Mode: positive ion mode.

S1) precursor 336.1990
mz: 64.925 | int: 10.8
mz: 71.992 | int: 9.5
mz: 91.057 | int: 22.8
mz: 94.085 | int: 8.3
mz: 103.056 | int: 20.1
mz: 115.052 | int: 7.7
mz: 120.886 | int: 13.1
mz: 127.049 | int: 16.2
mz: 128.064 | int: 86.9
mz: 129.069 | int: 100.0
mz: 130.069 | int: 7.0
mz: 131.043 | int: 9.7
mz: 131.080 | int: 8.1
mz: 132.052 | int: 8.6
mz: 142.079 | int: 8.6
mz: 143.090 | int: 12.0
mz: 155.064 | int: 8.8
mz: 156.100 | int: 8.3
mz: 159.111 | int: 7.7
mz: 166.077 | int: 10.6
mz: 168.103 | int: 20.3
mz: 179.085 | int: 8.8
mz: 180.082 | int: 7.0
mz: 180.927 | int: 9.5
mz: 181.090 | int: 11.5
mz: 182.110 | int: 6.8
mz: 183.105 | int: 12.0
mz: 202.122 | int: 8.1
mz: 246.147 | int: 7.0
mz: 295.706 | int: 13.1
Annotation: Likely O=C(O)C1CCCN(CCC=C(c2ccccc2)c2ccccc2)C1 (C22H25NO2, [M+H]+). Some main peaks are unassigned, so the spectrum may be mixed. RT 252 s.

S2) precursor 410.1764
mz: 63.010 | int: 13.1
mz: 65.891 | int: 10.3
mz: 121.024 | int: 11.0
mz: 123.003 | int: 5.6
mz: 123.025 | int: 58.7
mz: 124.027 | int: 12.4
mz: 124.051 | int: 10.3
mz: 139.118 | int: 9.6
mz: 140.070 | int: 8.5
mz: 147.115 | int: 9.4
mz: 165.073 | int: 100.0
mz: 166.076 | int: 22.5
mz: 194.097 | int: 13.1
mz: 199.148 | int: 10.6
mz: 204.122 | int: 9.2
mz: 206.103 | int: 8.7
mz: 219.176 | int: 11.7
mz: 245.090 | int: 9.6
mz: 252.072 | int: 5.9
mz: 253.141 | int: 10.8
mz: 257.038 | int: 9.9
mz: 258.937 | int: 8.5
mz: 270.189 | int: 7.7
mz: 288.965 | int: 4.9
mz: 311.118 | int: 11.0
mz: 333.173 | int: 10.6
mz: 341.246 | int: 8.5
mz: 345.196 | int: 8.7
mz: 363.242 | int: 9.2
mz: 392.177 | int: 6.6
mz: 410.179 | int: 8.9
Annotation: [M+H]+ of C22H23F4NO2; best candidate, uncertain: Trifluperidol, O=C(CCCN1CCC(O)(c2cccc(C(F)(F)F)c2)CC1)c1ccc(F)cc1. Class: Organooxygen compounds. RT 251 s.
Peak formulas, by exact mass: 165.073 C7H11F2O2+ | 147.115 C11H15+ | 140.070 C7H10NO2+ | 121.024 C5H4F3+
Structure candidates for C22H23F4NO2 [M+H]+, most likely first: 62% Trifluperidol, O=C(CCCN1CCC(O)(c2cccc(C(F)(F)F)c2)CC1)c1ccc(F)cc1 | 5% O=C(CCCN1CCC(O)(c2ccc(C(F)(F)F)cc2)CC1)c1ccc(F)cc1 | 33% none of these

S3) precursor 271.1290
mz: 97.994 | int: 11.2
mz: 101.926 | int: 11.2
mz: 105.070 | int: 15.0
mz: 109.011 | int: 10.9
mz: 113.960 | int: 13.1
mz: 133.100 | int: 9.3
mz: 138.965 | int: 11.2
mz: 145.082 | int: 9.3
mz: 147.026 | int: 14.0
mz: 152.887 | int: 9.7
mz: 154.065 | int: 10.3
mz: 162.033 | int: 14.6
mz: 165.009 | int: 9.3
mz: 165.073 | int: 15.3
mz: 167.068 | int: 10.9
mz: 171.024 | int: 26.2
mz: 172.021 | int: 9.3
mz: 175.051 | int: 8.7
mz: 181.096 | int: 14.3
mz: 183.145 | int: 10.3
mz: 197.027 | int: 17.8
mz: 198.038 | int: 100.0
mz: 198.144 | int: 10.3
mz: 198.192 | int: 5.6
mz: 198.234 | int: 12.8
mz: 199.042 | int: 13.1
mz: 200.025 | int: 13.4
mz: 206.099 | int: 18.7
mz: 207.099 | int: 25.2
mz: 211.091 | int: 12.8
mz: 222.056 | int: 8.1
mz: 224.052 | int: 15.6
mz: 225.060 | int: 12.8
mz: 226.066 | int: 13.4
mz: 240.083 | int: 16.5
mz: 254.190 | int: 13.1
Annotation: Ion formula probably C16H19N2S+. RT 239 s.
Peak formulas, by exact mass: 240.083 C15H14NS+ loss of CH5N | 226.066 C14H12NS+ loss of C2H7N | 206.099 C12H16NS+ loss of C4H3N | 198.038 C12H8NS+ loss of C4H11N | 172.021 C10H6NS+ loss of C6H13N | 171.024 C11H7S+ | 165.073 C10H13S+ | 154.065 C11H8N+ | 147.026 C9H7S+ | 133.100 C10H13+ | 109.011 C6H5S+ | 105.070 C8H9+
Structure candidates for C16H18N2S [M+H]+, most likely first: 23% Fenethazine, CN(C)CCN1c2ccccc2Sc2ccccc21 | 4% N-methyl-1-phenothiazin-10-ylpropan-2-amine, CNC(C)CN1c2ccccc2Sc2ccccc21 | 73% none of these

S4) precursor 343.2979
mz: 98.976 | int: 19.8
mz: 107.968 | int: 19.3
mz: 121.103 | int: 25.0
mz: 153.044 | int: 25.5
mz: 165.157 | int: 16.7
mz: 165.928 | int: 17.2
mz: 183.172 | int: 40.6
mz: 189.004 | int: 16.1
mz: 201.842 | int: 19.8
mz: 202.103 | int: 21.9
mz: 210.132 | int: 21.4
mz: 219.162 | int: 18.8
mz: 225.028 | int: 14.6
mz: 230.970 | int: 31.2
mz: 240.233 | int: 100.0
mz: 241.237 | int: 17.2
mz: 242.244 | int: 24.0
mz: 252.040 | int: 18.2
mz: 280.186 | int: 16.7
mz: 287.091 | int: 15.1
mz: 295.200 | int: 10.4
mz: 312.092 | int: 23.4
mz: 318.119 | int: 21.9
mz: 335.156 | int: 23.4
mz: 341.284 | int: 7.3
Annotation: Ion formula probably C19H39N2O3+. Some main peaks are unassigned, so the spectrum may be mixed. RT 281 s.

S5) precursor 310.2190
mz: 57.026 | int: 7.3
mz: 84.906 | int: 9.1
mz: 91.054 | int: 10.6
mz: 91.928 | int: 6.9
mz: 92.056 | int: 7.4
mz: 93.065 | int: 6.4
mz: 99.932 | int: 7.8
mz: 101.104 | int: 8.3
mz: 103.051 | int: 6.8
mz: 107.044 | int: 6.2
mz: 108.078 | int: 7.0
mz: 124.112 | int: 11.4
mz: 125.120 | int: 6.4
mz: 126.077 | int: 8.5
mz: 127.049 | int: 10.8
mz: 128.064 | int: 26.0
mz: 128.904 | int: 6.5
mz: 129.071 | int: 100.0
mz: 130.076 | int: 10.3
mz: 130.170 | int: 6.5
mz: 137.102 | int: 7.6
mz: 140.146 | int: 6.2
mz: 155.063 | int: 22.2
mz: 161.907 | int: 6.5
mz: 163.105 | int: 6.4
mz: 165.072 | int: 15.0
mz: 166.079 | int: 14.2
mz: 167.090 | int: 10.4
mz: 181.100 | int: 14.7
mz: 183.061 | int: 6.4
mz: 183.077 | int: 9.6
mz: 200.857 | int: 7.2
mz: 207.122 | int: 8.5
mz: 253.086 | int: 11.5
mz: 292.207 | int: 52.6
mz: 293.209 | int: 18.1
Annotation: [M+H]+ of C21H27NO; best candidate, uncertain: Diphenidol, OC(CCCN1CCCCC1)(c1ccccc1)c1ccccc1. Class: Benzene and substituted derivatives. RT 224 s.
Peak formulas, by exact mass: 292.207 C21H26N+ loss of H2O | 181.100 C14H13+ | 129.071 C10H9+ | 124.112 C8H14N+ | 91.054 C7H7+
Structure candidates for C21H27NO [M+H]+, most likely first: 62% Diphenidol, OC(CCCN1CCCCC1)(c1ccccc1)c1ccccc1 | 38% none of these

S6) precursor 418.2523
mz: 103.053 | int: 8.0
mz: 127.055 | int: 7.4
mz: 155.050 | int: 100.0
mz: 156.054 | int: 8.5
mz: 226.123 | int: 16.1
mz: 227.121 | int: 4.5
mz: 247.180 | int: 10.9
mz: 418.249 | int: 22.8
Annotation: [M+H]+ of C26H31N3O2; best candidate, uncertain: COc1ccccc1N1CCN(CCCCNC(=O)c2ccc3ccccc3c2)CC1. This scan alone may not settle the call. RT 246 s.
Peak formulas, by exact mass: 418.249 precursor | 247.180 C15H23N2O+ | 226.123 C15H16NO+ | 155.050 C11H7O+ | 127.055 C10H7+ | 103.053 C8H7+
Structure candidates for C26H31N3O2 [M+H]+, most likely first: 69% COc1ccccc1N1CCN(CCCCNC(=O)c2ccc3ccccc3c2)CC1 | 31% none of these

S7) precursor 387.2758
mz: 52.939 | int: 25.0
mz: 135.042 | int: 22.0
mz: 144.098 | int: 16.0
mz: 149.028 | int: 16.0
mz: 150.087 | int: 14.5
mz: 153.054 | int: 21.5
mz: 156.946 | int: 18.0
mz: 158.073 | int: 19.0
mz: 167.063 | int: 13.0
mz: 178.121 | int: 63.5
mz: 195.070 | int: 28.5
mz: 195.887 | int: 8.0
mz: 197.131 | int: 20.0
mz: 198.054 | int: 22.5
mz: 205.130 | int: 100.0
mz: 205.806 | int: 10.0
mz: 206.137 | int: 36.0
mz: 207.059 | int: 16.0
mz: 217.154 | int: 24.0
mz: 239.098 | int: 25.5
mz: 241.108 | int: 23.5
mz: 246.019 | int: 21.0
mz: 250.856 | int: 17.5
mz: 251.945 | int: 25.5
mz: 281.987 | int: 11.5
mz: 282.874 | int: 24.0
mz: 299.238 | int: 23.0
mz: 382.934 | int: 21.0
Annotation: Composition C20H36N4NaO2+; not identified further. This scan alone may not settle the call. RT 224 s.
Peak formulas, by exact mass: 299.238 C13H32N4NaO2+ loss of C7H4 | 205.130 C10H18N2NaO+

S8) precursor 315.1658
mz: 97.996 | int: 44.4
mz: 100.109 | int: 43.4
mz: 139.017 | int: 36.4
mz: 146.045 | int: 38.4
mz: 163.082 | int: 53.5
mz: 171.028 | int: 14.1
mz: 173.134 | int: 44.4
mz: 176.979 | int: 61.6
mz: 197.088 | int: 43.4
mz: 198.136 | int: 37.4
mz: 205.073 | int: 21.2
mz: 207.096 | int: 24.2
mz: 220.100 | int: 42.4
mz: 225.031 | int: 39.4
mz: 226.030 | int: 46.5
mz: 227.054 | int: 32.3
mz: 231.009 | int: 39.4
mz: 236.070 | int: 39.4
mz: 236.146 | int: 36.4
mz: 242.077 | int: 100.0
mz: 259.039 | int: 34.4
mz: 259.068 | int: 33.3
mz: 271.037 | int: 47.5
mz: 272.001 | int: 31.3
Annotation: Ion formula probably C19H24ClN2+. This scan alone may not settle the call. Some main peaks are unassigned, so the spectrum may be mixed. RT 264 s.

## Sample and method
Mass spectrometer: maXis
Dose: 10 µM
Extract: methanol
Run type: standard
Project: NIH Pharmacologically Active Library
